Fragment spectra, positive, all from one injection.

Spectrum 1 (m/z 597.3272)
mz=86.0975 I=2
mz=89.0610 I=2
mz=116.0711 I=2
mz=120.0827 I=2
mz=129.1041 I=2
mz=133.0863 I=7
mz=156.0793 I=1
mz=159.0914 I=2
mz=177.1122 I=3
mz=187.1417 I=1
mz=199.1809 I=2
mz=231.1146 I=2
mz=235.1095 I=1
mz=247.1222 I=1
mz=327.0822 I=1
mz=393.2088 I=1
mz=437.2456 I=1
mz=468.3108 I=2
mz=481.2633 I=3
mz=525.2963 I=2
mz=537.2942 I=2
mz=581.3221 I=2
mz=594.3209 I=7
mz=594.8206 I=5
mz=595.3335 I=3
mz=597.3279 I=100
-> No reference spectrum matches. No confident formula. By mass alone: 159.0914 C10H11N2+, 133.0863 C6H13O3+, 116.0711 C5H10NO2+. Retention 4.4 min.

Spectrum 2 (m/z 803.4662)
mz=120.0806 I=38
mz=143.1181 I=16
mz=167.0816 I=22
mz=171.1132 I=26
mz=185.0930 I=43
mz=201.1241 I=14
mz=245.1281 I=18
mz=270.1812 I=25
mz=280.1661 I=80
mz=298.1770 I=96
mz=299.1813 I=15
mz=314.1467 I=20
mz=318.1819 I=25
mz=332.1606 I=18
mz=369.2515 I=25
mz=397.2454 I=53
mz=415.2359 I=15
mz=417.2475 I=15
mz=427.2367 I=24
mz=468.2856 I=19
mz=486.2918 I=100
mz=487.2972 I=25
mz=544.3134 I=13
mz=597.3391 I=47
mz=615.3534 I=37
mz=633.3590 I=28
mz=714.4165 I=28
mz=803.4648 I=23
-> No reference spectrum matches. No confident formula. By mass alone: 171.1132 C8H15N2O2+, 120.0806 C8H10N+. Retention 4.4 min.

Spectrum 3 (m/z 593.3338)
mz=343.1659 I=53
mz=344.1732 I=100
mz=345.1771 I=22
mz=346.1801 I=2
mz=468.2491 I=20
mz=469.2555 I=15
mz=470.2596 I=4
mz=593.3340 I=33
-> C33H45N4O6+; most likely C33H44N4O6 as [M+H]+. No structure assigned. Likely class: Tetrapyrroles and derivatives. Estimated probability 0.74. Retention 4.5 min.
Chance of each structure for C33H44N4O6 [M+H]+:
- CCC1=C(C)C(Cc2[nH]c(C=C3N=C(CC4NC(=O)C(C)C4CC)C(C)=C3CCC(=O)O)c(CCC(=O)O)c2C)NC1=O (in silico) 0.16
- not listed 0.84

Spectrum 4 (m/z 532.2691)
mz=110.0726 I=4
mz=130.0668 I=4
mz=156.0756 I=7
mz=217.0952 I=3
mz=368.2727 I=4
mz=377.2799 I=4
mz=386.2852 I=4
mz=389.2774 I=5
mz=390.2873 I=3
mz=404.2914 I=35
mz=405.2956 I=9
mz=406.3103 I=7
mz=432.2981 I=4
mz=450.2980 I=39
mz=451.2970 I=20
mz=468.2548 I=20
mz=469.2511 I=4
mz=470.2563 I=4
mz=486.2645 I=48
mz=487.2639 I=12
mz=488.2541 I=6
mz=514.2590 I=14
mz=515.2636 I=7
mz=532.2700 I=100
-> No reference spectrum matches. No confident formula. Precursor loses H2O to 514.2590, CH2O2 to 486.2645, CH2O2 + H2O to 468.2548. Retention 4.5 min.

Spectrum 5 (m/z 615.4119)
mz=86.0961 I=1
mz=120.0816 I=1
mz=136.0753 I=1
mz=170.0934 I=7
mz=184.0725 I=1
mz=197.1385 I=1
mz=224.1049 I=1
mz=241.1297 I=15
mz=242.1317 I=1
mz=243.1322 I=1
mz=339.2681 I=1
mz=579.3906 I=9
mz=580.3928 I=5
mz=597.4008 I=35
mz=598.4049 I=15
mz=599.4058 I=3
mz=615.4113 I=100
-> [M+H]+ of C34H54N4O6; best candidate, uncertain: CC(CCC(=O)O)C1CCC2C3C(O)CC4CC(NCCC(=O)NC(Cc5cncn5C)C(=O)O)CCC4(C)C3CCC12C. Likely class: Steroids and steroid derivatives. Estimated probability 0.54. Retention 4.6 min.
Chance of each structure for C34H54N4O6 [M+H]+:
- CC(CCC(=O)O)C1CCC2C3C(O)CC4CC(NCCC(=O)NC(Cc5cncn5C)C(=O)O)CCC4(C)C3CCC12C 0.54
- CC(CCC(=O)NCCC(=O)NC(Cc1cncn1C)C(=O)O)C1CCC2C3CCC4CC(O)CCC4(C)C3CC(O)C12C (in silico) 0.06
- not listed 0.40

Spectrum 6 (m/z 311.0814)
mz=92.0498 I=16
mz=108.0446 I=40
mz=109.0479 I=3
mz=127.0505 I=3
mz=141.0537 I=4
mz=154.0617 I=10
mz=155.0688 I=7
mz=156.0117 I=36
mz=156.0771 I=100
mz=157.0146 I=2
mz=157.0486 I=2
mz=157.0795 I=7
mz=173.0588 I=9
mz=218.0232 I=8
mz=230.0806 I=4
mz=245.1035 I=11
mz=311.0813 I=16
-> [M+H]+ of C12H14N4O4S, probably Sulfadimethoxine, COc1cc(NS(=O)(=O)c2ccc(N)cc2)nc(OC)n1. Estimated probability 0.79. Retention 4.7 min.
Chance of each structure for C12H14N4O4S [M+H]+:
- Sulfadimethoxine, COc1cc(NS(=O)(=O)c2ccc(N)cc2)nc(OC)n1 0.79
- sulphamoprine, COc1cc(OC)nc(NS(=O)(=O)c2ccc(N)cc2)n1 0.09
- Sulfadoxine, COc1ncnc(NS(=O)(=O)c2ccc(N)cc2)c1OC 0.05
- not listed 0.07

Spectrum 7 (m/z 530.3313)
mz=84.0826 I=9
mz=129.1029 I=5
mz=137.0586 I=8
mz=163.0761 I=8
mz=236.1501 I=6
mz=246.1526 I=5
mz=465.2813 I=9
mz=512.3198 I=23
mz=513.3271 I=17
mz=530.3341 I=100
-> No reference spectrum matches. No confident formula. Precursor loses H2O to 512.3198. By mass alone: 129.1029 C6H13N2O+. Retention 4.8 min.

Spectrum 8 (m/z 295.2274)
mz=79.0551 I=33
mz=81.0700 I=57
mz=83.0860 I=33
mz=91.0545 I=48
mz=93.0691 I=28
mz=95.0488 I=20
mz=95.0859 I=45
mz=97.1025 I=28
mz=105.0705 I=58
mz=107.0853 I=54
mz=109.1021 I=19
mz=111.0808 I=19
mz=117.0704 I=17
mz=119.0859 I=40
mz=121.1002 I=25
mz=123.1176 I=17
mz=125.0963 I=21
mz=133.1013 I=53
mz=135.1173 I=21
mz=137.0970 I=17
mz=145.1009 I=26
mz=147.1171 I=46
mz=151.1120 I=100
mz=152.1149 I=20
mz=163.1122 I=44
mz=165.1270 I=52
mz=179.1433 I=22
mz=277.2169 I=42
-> A weak lead: FA 18:3;O, C18H30O3, [M+H]+. Estimated probability 0.53. Retention 5.1 min.

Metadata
Organism: Kyphosus
Mass spectrometer: maXis
Sample metadata: material: gut digesta; gut section: midgut 4; extract: 50% MeOH/H2O; method: polar C18, ESI positive, DDA, maXis HD
Project: Fishgut Samples from Kona June 2019
Keywords: fish, gut, GI tract, pyloric caecum, stomach
